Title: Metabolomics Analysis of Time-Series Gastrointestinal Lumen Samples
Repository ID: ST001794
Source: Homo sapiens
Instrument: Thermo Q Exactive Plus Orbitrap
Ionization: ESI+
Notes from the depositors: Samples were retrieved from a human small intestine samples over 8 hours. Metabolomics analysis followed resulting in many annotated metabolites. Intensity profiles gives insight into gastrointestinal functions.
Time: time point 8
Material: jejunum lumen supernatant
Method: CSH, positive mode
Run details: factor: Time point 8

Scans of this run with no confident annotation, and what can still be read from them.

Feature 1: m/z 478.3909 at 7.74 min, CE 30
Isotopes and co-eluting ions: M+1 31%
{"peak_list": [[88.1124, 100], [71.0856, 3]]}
Best ion formula, uncertain: C29H52NO4+. Confidence 0.81.

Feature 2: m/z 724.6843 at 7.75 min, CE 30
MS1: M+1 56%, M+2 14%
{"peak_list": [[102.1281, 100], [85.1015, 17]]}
Best ion formula, uncertain: C45H90NO5+. Confidence 0.74.

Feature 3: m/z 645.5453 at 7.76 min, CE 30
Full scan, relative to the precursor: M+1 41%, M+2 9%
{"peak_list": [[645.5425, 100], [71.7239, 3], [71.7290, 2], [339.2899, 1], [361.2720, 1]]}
Best ion formula, uncertain: C39H74NaO5+.

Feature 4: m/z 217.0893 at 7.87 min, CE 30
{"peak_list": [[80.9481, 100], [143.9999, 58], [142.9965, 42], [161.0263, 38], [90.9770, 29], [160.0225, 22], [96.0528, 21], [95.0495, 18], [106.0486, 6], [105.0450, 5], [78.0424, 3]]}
Losses from the precursor: C4H8 to 161.0263. Low-mass fragments fit 95.0495 C6H7O+. No confident formula. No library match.

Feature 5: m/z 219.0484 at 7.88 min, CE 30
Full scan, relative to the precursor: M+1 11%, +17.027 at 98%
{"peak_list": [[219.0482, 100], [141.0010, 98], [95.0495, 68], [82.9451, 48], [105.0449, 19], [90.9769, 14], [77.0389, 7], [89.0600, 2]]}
Losses from the precursor: C6H6 to 141.0010. [M+H]+ of C12H10O2S, probably Diphenylsulfone, O=S(=O)(c1ccccc1)c1ccccc1. Confidence 0.86.
Chance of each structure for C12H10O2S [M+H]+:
Diphenylsulfone, O=S(=O)(c1ccccc1)c1ccccc1 (86%)
something else (14%)

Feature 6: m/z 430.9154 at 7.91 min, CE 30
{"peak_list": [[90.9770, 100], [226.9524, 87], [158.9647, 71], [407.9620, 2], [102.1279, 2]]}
Likely salt cluster ion: C6H6O12Na7+. Confidence 0.84.

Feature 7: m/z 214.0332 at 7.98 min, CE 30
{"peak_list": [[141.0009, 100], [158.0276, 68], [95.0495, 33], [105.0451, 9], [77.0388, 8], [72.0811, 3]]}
No confident formula. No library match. The spectrum may be mixed.

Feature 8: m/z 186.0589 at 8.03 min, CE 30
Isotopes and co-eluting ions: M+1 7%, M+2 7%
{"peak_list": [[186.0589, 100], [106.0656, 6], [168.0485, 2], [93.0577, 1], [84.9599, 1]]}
Losses from the precursor: H2O to 168.0485. Best ion formula, uncertain: C8H12NO2S+. This spectrum alone may not be enough to confirm it. Confidence 0.84.

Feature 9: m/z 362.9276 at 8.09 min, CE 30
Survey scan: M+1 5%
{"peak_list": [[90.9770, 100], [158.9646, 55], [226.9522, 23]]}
Reads as inorganic or metal-containing ion. Confidence 0.80.

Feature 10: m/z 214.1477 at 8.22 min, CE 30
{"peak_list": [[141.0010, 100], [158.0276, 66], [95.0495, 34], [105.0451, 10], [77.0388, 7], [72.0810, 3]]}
No confident formula. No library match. The spectrum may be mixed.

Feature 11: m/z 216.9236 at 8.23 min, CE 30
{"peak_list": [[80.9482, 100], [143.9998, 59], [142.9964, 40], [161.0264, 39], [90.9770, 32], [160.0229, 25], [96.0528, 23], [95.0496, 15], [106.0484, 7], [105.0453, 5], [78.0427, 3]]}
Likely salt cluster ion: C2O2ClF3Na3+. Confidence 0.97. The spectrum may be mixed.

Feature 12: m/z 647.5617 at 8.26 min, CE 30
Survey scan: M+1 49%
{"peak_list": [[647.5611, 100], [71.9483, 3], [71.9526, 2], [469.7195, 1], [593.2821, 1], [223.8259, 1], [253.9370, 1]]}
Reads as inorganic or metal-containing ion. Confidence 0.65.

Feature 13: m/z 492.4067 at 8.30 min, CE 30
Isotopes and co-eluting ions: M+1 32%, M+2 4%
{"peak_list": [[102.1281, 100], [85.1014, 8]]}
Best ion formula, uncertain: C30H54NO4+. Confidence 0.81.

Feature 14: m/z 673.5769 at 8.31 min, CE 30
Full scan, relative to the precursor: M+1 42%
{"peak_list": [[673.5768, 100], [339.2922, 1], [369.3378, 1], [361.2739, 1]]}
Best ion formula, uncertain: C41H78NaO5+.

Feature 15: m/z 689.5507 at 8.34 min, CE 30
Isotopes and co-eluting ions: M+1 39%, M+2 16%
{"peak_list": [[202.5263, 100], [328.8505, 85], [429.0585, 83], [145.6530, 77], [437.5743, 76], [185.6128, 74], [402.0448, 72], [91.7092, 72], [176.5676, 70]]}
The ion is C41H78KO5+. Another ion of the same compound would help confirm this. Much of the strong signal is not assigned to this ion.

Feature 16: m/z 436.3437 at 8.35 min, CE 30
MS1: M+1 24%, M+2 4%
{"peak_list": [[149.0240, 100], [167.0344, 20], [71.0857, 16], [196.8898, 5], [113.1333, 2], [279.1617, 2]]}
Likely formula C26H42O4 ([M+NH4]+, ion C26H46NO4+). Confidence 0.93.
Chance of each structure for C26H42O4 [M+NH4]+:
Dinonyl phthalate, CCCCCCCCCOC(=O)c1ccccc1C(=O)OCCCCCCCCC (11%)
Octyl decyl phthalate, CCCCCCCCCCOC(=O)c1ccccc1C(=O)OCCCCCCCC (5%)
1-O-heptyl 2-O-undecyl benzene-1,2-dicarboxylate, CCCCCCCCCCCOC(=O)c1ccccc1C(=O)OCCCCCCC (4%)
bis(2-ethylheptyl) benzene-1,2-dicarboxylate, CCCCCC(CC)COC(=O)c1ccccc1C(=O)OCC(CC)CCCCC (3%)
something else (77%)

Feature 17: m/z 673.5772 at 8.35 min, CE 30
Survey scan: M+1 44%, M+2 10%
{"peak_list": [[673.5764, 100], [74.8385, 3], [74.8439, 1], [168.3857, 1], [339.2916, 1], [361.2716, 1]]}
The ion is C41H78NaO5+. Another ion of the same compound would help confirm this.

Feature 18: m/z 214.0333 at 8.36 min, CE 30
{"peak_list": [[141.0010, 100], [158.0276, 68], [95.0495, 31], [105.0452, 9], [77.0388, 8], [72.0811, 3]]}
No confident formula. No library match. The spectrum may be mixed.

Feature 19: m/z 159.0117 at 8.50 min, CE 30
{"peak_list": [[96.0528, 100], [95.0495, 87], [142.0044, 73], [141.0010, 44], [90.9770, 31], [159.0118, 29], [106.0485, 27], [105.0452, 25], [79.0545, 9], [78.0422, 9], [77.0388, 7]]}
Losses from the precursor: H2O to 141.0010. The ion is C6H7O3S+. Much of the strong signal is not assigned to this ion. The spectrum may be mixed.
